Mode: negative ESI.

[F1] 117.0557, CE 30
strong (>30%): 73.029 [C3H5O2- loss of C2H4O]
medium (5-30%): 59.014 [C2H3O2- loss of C3H6O] 99.009
weak (<5%): 74.025 98.024
Call: Tentative composition C5H9O3-. The call may need more than this one scan. The spectrum may be mixed. Eluted at 3.5 min.
Structure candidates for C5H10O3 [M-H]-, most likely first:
  3-hydroxyisovaleric acid, CC(C)(O)CC(=O)O, p=0.38
  3-hydroxypentanoic acid, CCC(O)CC(=O)O, p=0.08
  none of these, p=0.54

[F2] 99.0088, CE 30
strong (>30%): 41.999 55.019 [C3H3O- loss of CO2] 71.014 [C3H3O2- loss of CO] 72.993 [C2HO3- loss of C2H2] 99.009 [C4H3O3- (precursor)]
Call: Ion C4H3O3-, likely [M-H]- of C4H4O3; structure open. The spectrum may be mixed. Eluted at 3.5 min.
Structure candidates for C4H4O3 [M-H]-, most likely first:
  Succinic anhydride, O=C1CCC(=O)O1, p=0.27
  2-hydroxybut-3-ynoic acid, C#CC(O)C(=O)O, p=0.12
  none of these, p=0.61

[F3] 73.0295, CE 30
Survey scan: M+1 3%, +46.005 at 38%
strong (>30%): 44.998 [CHO2- loss of C2H4] 73.029 [C3H5O2- (precursor)]
medium (5-30%): 43.019 [C2H3O- loss of CH2O]
Call: Ion formula C3H5O2-; adduct and structure open. A better scan would help confirm this. Eluted at 3.5 min.
Structure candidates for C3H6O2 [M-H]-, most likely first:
  propionate, CCC(=O)O, p=0.22
  none of these, p=0.78

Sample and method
Acquired on: Thermo Orbitrap Exploris 120
Run type: pooled QC
Sample: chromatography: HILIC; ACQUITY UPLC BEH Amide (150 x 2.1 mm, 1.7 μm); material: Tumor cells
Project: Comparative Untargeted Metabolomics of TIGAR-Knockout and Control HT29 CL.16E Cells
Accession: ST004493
